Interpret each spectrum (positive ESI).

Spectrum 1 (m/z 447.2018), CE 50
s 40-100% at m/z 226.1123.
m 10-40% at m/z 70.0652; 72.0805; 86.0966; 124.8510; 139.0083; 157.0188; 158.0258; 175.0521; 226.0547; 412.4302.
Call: Small ions: 86.0966 C5H12N+, 72.0805 C4H10N+, 70.0652 C4H8N+. Retention time: 5.5 min.

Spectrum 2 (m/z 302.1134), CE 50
s 40-100% at m/z 146.0599 [C9H8NO+].
m 10-40% at m/z 86.0963; 97.0395 [C4H5N2O+]; 128.0492 [C9H6N+]; 132.0442 [C8H6NO+]; 145.0758 [C9H9N2+]; 156.0447 [C10H6NO+]; 173.0709 [C10H9N2O+]; 185.0703 [C11H9N2O+]; 212.0809 [C12H10N3O+ (loss of C3H6O3)]; 258.0871 [C13H12N3O3+ (loss of C2H4O)].
w 0-10% at m/z 56.0493 [C3H6N+]; 58.0652 [C3H8N+]; 69.0335 [C4H5O+]; 72.0807 [C4H10N+]; 74.0599 [C3H8NO+]; 84.0442 [C4H6NO+]; 85.0396 [C3H5N2O+]; 101.0712 [C4H9N2O+]; 118.0652 [C8H8N+]; 126.0424; 130.0649 [C9H8N+]; 133.0524; 134.0598 [C8H8NO+]; 143.1177; 155.0602 [C10H7N2+]; 158.0598 [C10H8NO+]; 171.0553 [C10H7N2O+]; 174.0551 [C10H8NO2+]; 211.0869 [C13H11N2O+ (loss of C2H5NO3)]; 213.0659 [C12H9N2O2+ (loss of C3H7NO2)]; 229.0975; 230.0920 [C12H12N3O2+ (loss of C3H4O2)]; 238.0973; 240.0762; 256.1086 [C14H14N3O2+ (loss of CH2O2)].
Call: C15H16N3O4+; most likely C15H15N3O4 as [M+H]+. No structure assigned. Confidence 0.87. Retention time: 1.9 min.

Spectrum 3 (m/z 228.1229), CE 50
s 40-100% at m/z 69.0698 [C5H9+]; 70.0650 [C4H8N+]; 86.0963 [C5H12N+]; 114.0549 [C5H8NO2+]; 141.1021.
m 10-40% at m/z 55.0542 [C4H7+]; 68.0492 [C4H6N+]; 69.0528; 71.0685; 72.0807 [C4H10N+]; 84.0809 [C5H10N+]; 85.0396; 86.0599 [C4H8NO+]; 87.0994; 96.0809 [C6H10N+]; 113.0342; 113.1073; 115.0390 [C5H7O3+]; 169.0974; 211.1075; 211.1437.
w 0-10% at m/z 69.0333 [C4H5O+]; 73.0395; 74.0237 [C2H4NO2+]; 82.0649 [C5H8N+]; 84.0447 [C4H6NO+]; 87.0442 [C4H7O2+]; 87.0635; 127.0872; 154.1413; 164.1272; 182.0999; 182.1180 [C10H16NO2+ (loss of CH2O2)]; 182.1366; 183.1141; 210.0950.
Call: Tentative composition C11H18NO4+. Another ion of the same compound would help confirm this. Confidence 0.77. The spectrum may be mixed. Retention time: 1.7 min.

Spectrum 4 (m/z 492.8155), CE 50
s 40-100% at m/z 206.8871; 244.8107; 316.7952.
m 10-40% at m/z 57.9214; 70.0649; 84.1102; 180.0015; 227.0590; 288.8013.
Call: Likely inorganic or metal-containing ion. Confidence 0.65. Retention time: 1.5 min.

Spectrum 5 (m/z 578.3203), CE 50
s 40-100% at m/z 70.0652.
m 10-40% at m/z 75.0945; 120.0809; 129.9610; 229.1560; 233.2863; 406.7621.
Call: Small ions: 120.0809 C8H10N+, 70.0652 C4H8N+. Retention time: 4.3 min.

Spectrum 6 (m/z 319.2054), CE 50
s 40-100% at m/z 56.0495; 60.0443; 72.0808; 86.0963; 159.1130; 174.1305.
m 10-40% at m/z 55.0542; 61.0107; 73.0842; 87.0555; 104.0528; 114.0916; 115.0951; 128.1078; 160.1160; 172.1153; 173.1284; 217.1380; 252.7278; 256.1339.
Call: C14H28N3O5+; most likely C14H27N3O5 as [M+H]+. No structure assigned. Likely class: Carboxylic acids and derivatives. The selected precursor is its M+1 isotope peak. Confidence 0.92. Retention time: 5.2 min.

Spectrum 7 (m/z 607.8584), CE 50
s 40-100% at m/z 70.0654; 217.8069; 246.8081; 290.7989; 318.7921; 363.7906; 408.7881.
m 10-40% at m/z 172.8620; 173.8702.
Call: Likely inorganic or metal-containing ion. Confidence 0.65. Retention time: 1.4 min.

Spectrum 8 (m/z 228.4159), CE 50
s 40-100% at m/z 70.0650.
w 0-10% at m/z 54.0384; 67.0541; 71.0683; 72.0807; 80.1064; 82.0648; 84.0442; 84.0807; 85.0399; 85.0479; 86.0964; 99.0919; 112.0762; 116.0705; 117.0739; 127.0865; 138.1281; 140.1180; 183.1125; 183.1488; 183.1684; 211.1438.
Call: Unassigned. Retention time: 5.9 min.

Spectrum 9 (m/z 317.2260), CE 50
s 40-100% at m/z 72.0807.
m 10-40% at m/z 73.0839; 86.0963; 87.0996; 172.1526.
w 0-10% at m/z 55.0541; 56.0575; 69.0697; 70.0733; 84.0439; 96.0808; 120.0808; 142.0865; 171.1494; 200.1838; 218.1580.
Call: Likely CC(C)C(N)C(=O)NC(C(=O)NC(C(=O)O)C(C)C)C(C)C or a close isomer (C15H29N3O4, [M+H]+). Likely class: Polypeptides. The selected precursor is its M+1 isotope peak. Confidence 0.72. Retention time: 3.3 min.

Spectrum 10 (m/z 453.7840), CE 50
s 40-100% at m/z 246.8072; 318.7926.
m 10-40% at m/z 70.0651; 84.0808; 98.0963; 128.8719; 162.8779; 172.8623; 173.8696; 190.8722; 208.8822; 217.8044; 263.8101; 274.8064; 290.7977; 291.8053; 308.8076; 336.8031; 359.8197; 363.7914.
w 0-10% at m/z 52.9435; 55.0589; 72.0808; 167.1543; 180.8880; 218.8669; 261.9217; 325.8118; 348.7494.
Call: Likely inorganic or metal-containing ion. Confidence 0.80. Retention time: 1.6 min.

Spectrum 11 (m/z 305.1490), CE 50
s 40-100% at m/z 70.0650 [C4H8N+]; 112.0755 [C6H10NO+]; 146.0822; 174.0662.
m 10-40% at m/z 56.0495 [C3H6N+]; 57.0334 [C3H5O+]; 58.0651 [C3H8N+]; 69.0700 [C5H9+]; 86.0965 [C5H12N+]; 91.0541 [C7H7+]; 92.0576; 119.0602 [C7H7N2+]; 128.1073 [C7H14NO+]; 130.0655 [C9H8N+]; 140.0707 [C7H10NO2+].
w 0-10% at m/z 61.0104; 72.0442 [C3H6NO+]; 72.0807 [C4H10N+]; 76.9345; 84.0805 [C5H10N+]; 86.0595 [C4H8NO+]; 100.1126 [C6H14N+]; 112.1123 [C7H14N+]; 120.0810 [C8H10N+]; 131.0693; 146.0593 [C9H8NO+]; 146.0959 [C10H12N+]; 158.0593 [C10H8NO+]; 213.2404; 281.7959.
Call: Tentative composition C16H21N2O4+. Confidence 0.84. Retention time: 1.7 min.

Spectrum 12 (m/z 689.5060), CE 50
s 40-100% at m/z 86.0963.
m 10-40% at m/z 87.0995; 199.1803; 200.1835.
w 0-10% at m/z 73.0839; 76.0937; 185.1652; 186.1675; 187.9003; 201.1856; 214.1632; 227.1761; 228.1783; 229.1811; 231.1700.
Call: Small ions: 86.0963 C5H12N+. Formula candidates: C38H70N2NaO7+ (score 0.32, explains 46%). Retention time: 2.0 min.

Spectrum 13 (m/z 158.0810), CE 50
s 40-100% at m/z 56.0494 [C3H6N+]; 112.1118; 128.0707 [C6H10NO2+ (loss of CH2O)].
m 10-40% at m/z 44.0494 [C2H6N+]; 69.0695 [C5H9+ (loss of C2H3NO3)]; 70.0651 [C4H8N+ (loss of C3H4O3)]; 86.0962 [C5H12N+ (loss of C2O3)]; 100.0755 [C5H10NO+ (loss of C2H2O2)]; 158.0812 [precursor].
w 0-10% at m/z 41.0387 [C3H5+]; 41.9707; 56.9169; 60.0340; 82.0649 [C5H8N+ (loss of C2H4O3)]; 110.0605 [C6H8NO+ (loss of CH4O2)]; 112.0753 [C6H10NO+ (loss of CH2O2)].
Call: The ion is C7H12NO3+. Confidence 0.99. The spectrum may be mixed. Retention time: 1.4 min.

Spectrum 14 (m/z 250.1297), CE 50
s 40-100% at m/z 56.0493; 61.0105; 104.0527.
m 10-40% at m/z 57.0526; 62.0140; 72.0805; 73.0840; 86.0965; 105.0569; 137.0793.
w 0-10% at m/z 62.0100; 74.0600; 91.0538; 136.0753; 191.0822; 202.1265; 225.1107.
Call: [M+H]+ of C10H20N2O3S; a weak lead is met-val, CSCCC(N)C(=O)NC(C(=O)O)C(C)C or something close to it. Likely class: Carboxylic acids and derivatives. The selected precursor is its M+1 isotope peak. Confidence 0.58. Retention time: 4.6 min.

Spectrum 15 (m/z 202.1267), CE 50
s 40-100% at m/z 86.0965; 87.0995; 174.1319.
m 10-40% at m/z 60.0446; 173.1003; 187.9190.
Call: The ion is C9H17N2O3+. The selected precursor is its M+1 isotope peak. Retention time: 7.3 min.

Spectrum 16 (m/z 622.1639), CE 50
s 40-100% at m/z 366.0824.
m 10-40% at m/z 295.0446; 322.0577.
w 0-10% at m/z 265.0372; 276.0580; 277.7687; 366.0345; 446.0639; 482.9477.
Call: Formula candidates: C28H29N3NaO12+ (score 0.47, explains 88%). Retention time: 7.5 min.

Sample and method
Species: Escherichia coli
Instrument: Thermo Orbitrap Exploris 240
Material: culture supernatant
Time: 2 h
Dose: 4x MIC
Strain: clinical isolate
Project: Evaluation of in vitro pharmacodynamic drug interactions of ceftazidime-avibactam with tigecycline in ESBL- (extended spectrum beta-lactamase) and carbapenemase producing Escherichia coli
